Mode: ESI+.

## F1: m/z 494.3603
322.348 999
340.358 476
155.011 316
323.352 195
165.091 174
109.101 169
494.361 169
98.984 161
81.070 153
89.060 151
Likely the lipid LPE O-20:1 (C25H52NO6P, [M+H]+). Observed at 6.3 min.
Peaks:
- m/z 81.070 C6H9+
- m/z 98.984 H4O4P+
- m/z 109.101 C8H13+
- m/z 155.011 C3H8O5P+
- m/z 165.091 C10H13O2+
- m/z 322.348 C22H44N+ loss of C3H9O6P
- m/z 340.358 C22H46NO+ loss of C3H7O5P
- m/z 494.361 C25H53NO6P+ precursor

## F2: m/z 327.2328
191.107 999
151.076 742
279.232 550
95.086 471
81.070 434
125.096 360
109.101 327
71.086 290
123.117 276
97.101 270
Low-mass fragments fit 151.076 C9H11O2+, 125.096 C8H13O+, 123.117 C9H15+, 109.101 C8H13+, 97.101 C7H13+, 95.086 C7H11+, 81.070 C6H9+, 71.086 C5H11+. Observed at 6.3 min.

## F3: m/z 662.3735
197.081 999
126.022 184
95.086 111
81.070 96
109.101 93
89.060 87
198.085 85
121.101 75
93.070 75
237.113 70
Ion formula probably C36H56NO8S+. Observed at 6.1 min.
Peaks:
- m/z 81.070 C6H9+
- m/z 93.070 C7H9+
- m/z 95.086 C7H11+
- m/z 109.101 C8H13+
- m/z 126.022 C2H8NO3S+
- m/z 197.081 C10H13O4+
- m/z 237.113 C13H17O4+

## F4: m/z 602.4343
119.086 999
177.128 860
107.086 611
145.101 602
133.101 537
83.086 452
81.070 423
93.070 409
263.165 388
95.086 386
Tentative formulas, best first: C36H61NO4P+ 0.25. Low-mass fragments fit 145.101 C11H13+, 133.101 C10H13+, 119.086 C9H11+, 107.086 C8H11+, 95.086 C7H11+, 93.070 C7H9+, 83.086 C6H11+, 81.070 C6H9+. Observed at 6.2 min.

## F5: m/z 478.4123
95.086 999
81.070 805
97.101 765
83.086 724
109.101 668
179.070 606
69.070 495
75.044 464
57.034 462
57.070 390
Ion formula probably C26H56NO6+. This ion alone may not settle the call. Observed at 6.3 min.
Peaks:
- m/z 57.034 C3H5O+
- m/z 57.070 C4H9+
- m/z 69.070 C5H9+
- m/z 75.044 C3H7O2+
- m/z 81.070 C6H9+
- m/z 83.086 C6H11+
- m/z 95.086 C7H11+
- m/z 97.101 C7H13+
- m/z 109.101 C8H13+

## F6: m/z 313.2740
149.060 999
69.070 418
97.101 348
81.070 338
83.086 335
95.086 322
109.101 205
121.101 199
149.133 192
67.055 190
Composition C19H37O3+; not identified further. Class: Fatty Acyls. Observed at 6.1 min.
Peaks:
- m/z 67.055 C5H7+
- m/z 69.070 C5H9+
- m/z 81.070 C6H9+
- m/z 83.086 C6H11+
- m/z 95.086 C7H11+
- m/z 97.101 C7H13+
- m/z 109.101 C8H13+
- m/z 149.133 C11H17+ loss of C8H20O3

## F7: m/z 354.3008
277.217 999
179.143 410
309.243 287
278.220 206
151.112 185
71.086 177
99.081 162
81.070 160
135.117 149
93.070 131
C21H40NO3+; most likely C21H36O3 as [M+NH4]+. No structure assigned. Observed at 6.2 min.
Peaks:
- m/z 71.086 C5H11+
- m/z 81.070 C6H9+
- m/z 93.070 C7H9+
- m/z 99.081 C6H11O+
- m/z 135.117 C10H15+
- m/z 151.112 C10H15O+
- m/z 179.143 C12H19O+ loss of C9H21NO2
- m/z 277.217 C18H29O2+ loss of C3H11NO
- m/z 309.243 C19H33O3+ loss of C2H7N
Possible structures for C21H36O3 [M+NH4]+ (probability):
- 7% CCCCCc1ccc(CCCCCCCCCCCC(=O)O)o1 (in silico)
- 7% propan-2-yl 9-(5-pentylfuran-2-yl)nonanoate, CCCCCc1ccc(CCCCCCCCC(=O)OC(C)C)o1
- 86% something else

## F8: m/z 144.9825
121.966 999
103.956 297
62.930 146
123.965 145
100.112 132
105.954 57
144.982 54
Reads as inorganic or metal-containing ion. Observed at 6.3 min.

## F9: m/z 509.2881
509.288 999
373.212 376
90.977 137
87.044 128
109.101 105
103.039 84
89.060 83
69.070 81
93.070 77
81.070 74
Composition C29H42NaO6+; not identified further. Class: Prenol lipids. This ion alone may not settle the call. Observed at 6.4 min.
Peaks:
- m/z 69.070 C5H9+
- m/z 81.070 C6H9+
- m/z 87.044 C4H7O2+
- m/z 93.070 C7H9+
- m/z 103.039 C4H7O3+
- m/z 109.101 C8H13+
- m/z 509.288 C29H42NaO6+ precursor

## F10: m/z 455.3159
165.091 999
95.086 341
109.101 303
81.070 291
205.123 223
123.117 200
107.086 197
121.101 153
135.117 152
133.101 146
Tentatively 13'-carboxy-alpha-tocotrienol, CC(=CCCC(C)=CCCC1(C)CCc2c(C)c(O)c(C)c(C)c2O1)CCC=C(C)C(=O)O or a related isomer (C29H42O4, [M+H]+). Class: Prenol lipids. Observed at 6.1 min.
Peaks:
- m/z 81.070 C6H9+
- m/z 95.086 C7H11+
- m/z 107.086 C8H11+
- m/z 109.101 C8H13+
- m/z 123.117 C9H15+
- m/z 133.101 C10H13+
- m/z 135.117 C10H15+
- m/z 165.091 C10H13O2+
- m/z 205.123 C13H17O2+
Possible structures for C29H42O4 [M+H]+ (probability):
- 34% 13'-carboxy-alpha-tocotrienol, CC(=CCCC(C)=CCCC1(C)CCc2c(C)c(O)c(C)c(C)c2O1)CCC=C(C)C(=O)O
- 7% CC(=CCCC1(C)CCc2cc(O)c(C)c(C)c2O1)CCC=C(C)CC(C)C=C(C)C(=O)O
- 59% something else

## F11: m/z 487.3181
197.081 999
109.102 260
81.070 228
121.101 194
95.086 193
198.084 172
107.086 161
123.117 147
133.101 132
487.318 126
Tentative formulas, best first: C28H43N2O5+ 0.27; C26H48O6P+ 0.22. Low-mass fragments fit 133.101 C10H13+, 123.117 C9H15+, 109.102 C8H13+, 107.086 C8H11+, 95.086 C7H11+, 81.070 C6H9+. Observed at 6.3 min.

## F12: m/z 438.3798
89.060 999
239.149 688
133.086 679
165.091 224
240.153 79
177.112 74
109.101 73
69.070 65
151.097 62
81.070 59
C23H52NO6+; most likely C23H48O6 as [M+NH4]+. No structure assigned. Class: Organooxygen compounds. Observed at 6.1 min.
Peaks:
- m/z 69.070 C5H9+
- m/z 81.070 C6H9+
- m/z 109.101 C8H13+
- m/z 151.097 C6H15O4+
- m/z 165.091 C10H13O2+
- m/z 239.149 C10H23O6+ loss of C13H29N
Possible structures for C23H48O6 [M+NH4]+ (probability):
- 13% 2-[2-[2-[2-(2-tridecoxyethoxy)ethoxy]ethoxy]ethoxy]ethanol, CCCCCCCCCCCCCOCCOCCOCCOCCOCCO
- 8% CCCCCCCCCCCC(C)OCCOCCOCCOCCOCCO (in silico)
- 3% CCCCCCCC(CCCCC)OCCOCCOCCOCCOCCO
- 76% something else

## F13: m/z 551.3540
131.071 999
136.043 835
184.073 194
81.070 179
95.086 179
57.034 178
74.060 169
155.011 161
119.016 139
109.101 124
Low-mass fragments fit 131.071 C6H11O3+, 109.101 C8H13+, 95.086 C7H11+, 81.070 C6H9+, 74.060 C3H8NO+, 57.034 C3H5O+. Observed at 6.4 min.

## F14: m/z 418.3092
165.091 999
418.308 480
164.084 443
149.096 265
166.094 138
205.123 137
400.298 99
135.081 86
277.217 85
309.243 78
Tentative formulas, best first: C22H45NO4P+ 0.13. Low-mass fragments fit 165.091 C10H13O2+, 149.096 C10H13O+, 135.081 C9H11O+. Observed at 6.3 min.

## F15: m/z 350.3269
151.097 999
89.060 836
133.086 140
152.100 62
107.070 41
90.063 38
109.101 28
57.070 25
Tentatively 2-[2-(2-tridecoxyethoxy)ethoxy]ethanol, CCCCCCCCCCCCCOCCOCCOCCO or a related isomer (C19H40O4, [M+NH4]+). Class: Organooxygen compounds. Observed at 6.1 min.
Peaks:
- m/z 107.070 C4H11O3+
- m/z 151.097 C6H15O4+ loss of C13H29N
Possible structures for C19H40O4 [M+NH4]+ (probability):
- 50% 2-[2-(2-tridecoxyethoxy)ethoxy]ethanol, CCCCCCCCCCCCCOCCOCCOCCO
- 9% 2-[2-(2-tridecan-2-yloxyethoxy)ethoxy]ethanol, CCCCCCCCCCCC(C)OCCOCCOCCO
- 41% something else

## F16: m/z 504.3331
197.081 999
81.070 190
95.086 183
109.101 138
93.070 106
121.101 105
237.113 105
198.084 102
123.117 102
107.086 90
C29H46NO6+; most likely C29H42O6 as [M+NH4]+. No structure assigned. Observed at 6.4 min.
Peaks:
- m/z 81.070 C6H9+
- m/z 93.070 C7H9+
- m/z 95.086 C7H11+
- m/z 107.086 C8H11+
- m/z 109.101 C8H13+
- m/z 123.117 C9H15+
- m/z 197.081 C10H13O4+
- m/z 237.113 C13H17O4+

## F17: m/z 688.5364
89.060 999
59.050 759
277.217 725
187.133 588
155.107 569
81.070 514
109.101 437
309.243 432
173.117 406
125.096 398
Ion formula probably C38H74NO9+. The call may need more than this one scan. Observed at 6.1 min.
Peaks:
- m/z 59.050 C3H7O+
- m/z 81.070 C6H9+
- m/z 109.101 C8H13+
- m/z 125.096 C8H13O+
- m/z 155.107 C9H15O2+
- m/z 173.117 C9H17O3+
- m/z 187.133 C10H19O3+
- m/z 277.217 C18H29O2+
- m/z 309.243 C19H33O3+

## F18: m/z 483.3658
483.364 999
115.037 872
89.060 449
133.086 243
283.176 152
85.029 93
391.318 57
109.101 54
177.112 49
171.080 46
C26H52NaO6+; most likely C26H52O6 as [M+Na]+. No structure assigned. Observed at 6.3 min.
Peaks:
- m/z 85.029 C4H5O2+
- m/z 109.101 C8H13+
- m/z 115.037 C3H8NaO3+
- m/z 391.318 C23H44NaO3+ loss of C3H8O3
- m/z 483.364 C26H52NaO6+ precursor

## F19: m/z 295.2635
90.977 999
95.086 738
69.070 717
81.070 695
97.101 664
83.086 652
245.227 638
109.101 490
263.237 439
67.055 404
Composition C19H35O2+; not identified further. Class: Fatty Acyls. Observed at 6.3 min.
Peaks:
- m/z 67.055 C5H7+
- m/z 69.070 C5H9+
- m/z 81.070 C6H9+
- m/z 83.086 C6H11+
- m/z 95.086 C7H11+
- m/z 97.101 C7H13+ loss of C12H22O2
- m/z 109.101 C8H13+ loss of C11H22O2
- m/z 245.227 C18H29+ loss of CH6O2
- m/z 263.237 C18H31O+ loss of CH4O

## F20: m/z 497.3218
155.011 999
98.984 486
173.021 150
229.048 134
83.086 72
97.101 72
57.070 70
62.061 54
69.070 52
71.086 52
Low-mass fragments fit 97.101 C7H13+, 83.086 C6H11+, 71.086 C5H11+, 69.070 C5H9+, 62.061 C2H8NO+, 57.070 C4H9+. Observed at 6.2 min.

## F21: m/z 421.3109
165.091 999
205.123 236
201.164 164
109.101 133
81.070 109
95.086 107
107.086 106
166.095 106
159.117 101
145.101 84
Ion formula probably C29H41O2+. Observed at 6.1 min.
Peaks:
- m/z 81.070 C6H9+
- m/z 95.086 C7H11+
- m/z 107.086 C8H11+
- m/z 109.101 C8H13+
- m/z 145.101 C11H13+
- m/z 159.117 C12H15+
- m/z 165.091 C10H13O2+
- m/z 201.164 C15H21+
- m/z 205.123 C13H17O2+
Possible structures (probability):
- 19% CC(C)=CCCC(C)=CC=CC(C)=CC=CC1(C)CCc2c(C)c(O)c(C)c(C)c2O1 as [M+H]+
- 5% COc1cc(C)c(OC)c(CC=C(C)CC(O)C=C(C)CCC=C(C)C(O)CC=C(C)C)c1 as [M+H-2H2O]+ (in silico)
- 3% CC(=CCCC(C)=CCCC1(C)CCc2c(C)c(O)c(C)c(C)c2O1)CCC=C(CO)CO as [M+H-2H2O]+
- 73% something else

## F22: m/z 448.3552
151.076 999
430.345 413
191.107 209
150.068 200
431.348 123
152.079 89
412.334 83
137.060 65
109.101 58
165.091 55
Tentative formulas, best first: C24H51NO4P+ 0.47; C26H46N3O3+ 0.09. Neutral losses: H2O to 430.345. Low-mass fragments fit 165.091 C10H13O2+, 151.076 C9H11O2+, 137.060 C8H9O2+, 109.101 C8H13+. Observed at 6.2 min.

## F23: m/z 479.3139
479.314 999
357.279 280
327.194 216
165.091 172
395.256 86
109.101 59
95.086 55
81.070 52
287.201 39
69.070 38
Ion formula probably C29H44NaO4+. Observed at 6.1 min.
Peaks:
- m/z 69.070 C5H9+
- m/z 81.070 C6H9+
- m/z 95.086 C7H11+
- m/z 109.101 C8H13+
- m/z 165.091 C10H13O2+
- m/z 287.201 C19H27O2+ loss of C10H17NaO2
- m/z 327.194 C19H28NaO3+ loss of C10H16O
- m/z 357.279 C24H37O2+ loss of C5H7NaO2
- m/z 395.256 C24H36NaO3+ loss of C5H8O
- m/z 479.314 C29H44NaO4+ precursor

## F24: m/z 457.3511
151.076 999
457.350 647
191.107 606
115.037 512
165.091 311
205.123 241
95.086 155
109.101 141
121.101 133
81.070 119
Low-mass fragments fit 165.091 C10H13O2+, 151.076 C9H11O2+, 109.101 C8H13+, 95.086 C7H11+, 81.070 C6H9+. Observed at 6.2 min.

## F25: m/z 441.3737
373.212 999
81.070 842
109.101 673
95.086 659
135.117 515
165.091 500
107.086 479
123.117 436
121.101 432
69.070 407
Composition C30H49O2+; not identified further. Class: Prenol lipids. Observed at 6.4 min.
Peaks:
- m/z 69.070 C5H9+
- m/z 81.070 C6H9+
- m/z 95.086 C7H11+
- m/z 107.086 C8H11+
- m/z 109.101 C8H13+
- m/z 123.117 C9H15+
- m/z 135.117 C10H15+
- m/z 165.091 C10H13O2+

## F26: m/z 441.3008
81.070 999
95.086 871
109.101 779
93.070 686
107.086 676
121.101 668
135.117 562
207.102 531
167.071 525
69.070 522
Composition C28H41O4+; not identified further. This scan alone may not settle the call. Observed at 6.2 min.
Peaks:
- m/z 69.070 C5H9+
- m/z 81.070 C6H9+
- m/z 93.070 C7H9+
- m/z 95.086 C7H11+
- m/z 107.086 C8H11+
- m/z 109.101 C8H13+
- m/z 135.117 C10H15+
- m/z 167.071 C9H11O3+
- m/z 207.102 C12H15O3+

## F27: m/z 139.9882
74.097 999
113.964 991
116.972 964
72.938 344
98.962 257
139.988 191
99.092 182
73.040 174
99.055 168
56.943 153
Reads as inorganic or metal-containing ion. Observed at 6.3 min.

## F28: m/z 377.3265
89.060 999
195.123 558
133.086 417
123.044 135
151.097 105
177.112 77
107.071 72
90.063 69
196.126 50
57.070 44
Tentatively 2-[2-[2-(2-tridecoxyethoxy)ethoxy]ethoxy]ethanol, CCCCCCCCCCCCCOCCOCCOCCOCCO or a related isomer (C21H44O5, [M+H]+). Class: Organooxygen compounds. Observed at 6.2 min.
Peaks:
- m/z 57.070 C4H9+
- m/z 107.071 C4H11O3+
- m/z 151.097 C6H15O4+
- m/z 195.123 C8H19O5+ loss of C13H26
Possible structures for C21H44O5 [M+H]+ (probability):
- 59% 2-[2-[2-(2-tridecoxyethoxy)ethoxy]ethoxy]ethanol, CCCCCCCCCCCCCOCCOCCOCCOCCO
- 41% something else

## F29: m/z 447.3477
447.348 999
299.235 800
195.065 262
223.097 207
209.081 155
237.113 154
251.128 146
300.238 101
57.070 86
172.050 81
Composition C28H47O4+; not identified further. This scan alone may not settle the call. Observed at 6.4 min.
Peaks:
- m/z 57.070 C4H9+
- m/z 195.065 C10H11O4+
- m/z 209.081 C11H13O4+
- m/z 223.097 C12H15O4+
- m/z 237.113 C13H17O4+
- m/z 251.128 C14H19O4+ loss of C14H28
- m/z 447.348 C28H47O4+ precursor

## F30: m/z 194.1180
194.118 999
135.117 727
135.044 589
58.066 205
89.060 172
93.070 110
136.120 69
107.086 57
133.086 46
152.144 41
Ion formula probably C11H16NO2+. Observed at 6.3 min.
Peaks:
- m/z 58.066 C3H8N+ loss of C8H8O2
- m/z 93.070 C7H9+ loss of C4H7NO2
- m/z 107.086 C8H11+ loss of C3H5NO2
- m/z 135.044 C8H7O2+ loss of C3H9N
- m/z 135.117 C10H15+ loss of CHNO2
- m/z 194.118 C11H16NO2+ precursor
Possible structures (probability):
- 30% (3-carboxyphenyl)methyl-trimethylazanium, C[N+](C)(C)Cc1cccc(C(=O)O)c1 as [M]+
- 17% (4-carboxyphenyl)methyl-trimethylazanium, C[N+](C)(C)Cc1ccc(C(=O)O)cc1 as [M]+
- 7% 1,3-Benzodioxolylbutanamine, CCC(N)Cc1ccc2c(c1)OCO2 as [M+H]+
- 46% something else

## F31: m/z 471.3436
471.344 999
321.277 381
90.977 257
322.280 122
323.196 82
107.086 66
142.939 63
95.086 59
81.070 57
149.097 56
Ion formula probably C28H48NaO4+. This scan alone may not settle the call. Observed at 6.2 min.
Peaks:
- m/z 81.070 C6H9+
- m/z 95.086 C7H11+
- m/z 107.086 C8H11+
- m/z 149.097 C10H13O+
- m/z 321.277 C19H38NaO2+ loss of C9H10O2
- m/z 471.344 C28H48NaO4+ precursor

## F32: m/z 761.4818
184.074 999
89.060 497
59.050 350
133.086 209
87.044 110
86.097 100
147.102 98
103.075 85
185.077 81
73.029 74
Low-mass fragments fit 147.102 C7H15O3+, 133.086 C6H13O3+, 103.075 C5H11O2+, 89.060 C4H9O2+, 87.044 C4H7O2+, 86.097 C5H12N+, 73.029 C3H5O2+, 59.050 C3H7O+. Commonly read as 133.086 (polyethylene glycol unit), 89.060 (polyethylene glycol unit), though other structures fit. Observed at 6.2 min.

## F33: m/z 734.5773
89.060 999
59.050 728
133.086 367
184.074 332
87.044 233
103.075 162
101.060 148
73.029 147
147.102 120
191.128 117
Tentative formulas, best first: C40H80NO10+ 0.53. Assuming C40H80NO10+: fragment formulas: 191.128 C9H19O4+, 147.102 C7H15O3+, 103.075 C5H11O2+, 101.060 C5H9O2+, 87.044 C4H7O2+, 73.029 C3H5O2+, 59.050 C3H7O+. Observed at 6.1 min.

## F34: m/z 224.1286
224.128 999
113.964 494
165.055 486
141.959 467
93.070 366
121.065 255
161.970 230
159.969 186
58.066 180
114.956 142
Ion formula probably C12H18NO3+. Observed at 6.1 min.

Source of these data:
Sample origin: Mus musculus
Mass spectrometer: Q Exactive
Study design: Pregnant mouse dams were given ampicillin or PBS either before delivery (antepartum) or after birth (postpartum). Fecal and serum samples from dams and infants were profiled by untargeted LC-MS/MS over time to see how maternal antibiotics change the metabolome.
Method: C18 positive mode DDA Q Exactive
Material: feces
Data set: Maternal Infant Mouse Antibiotics
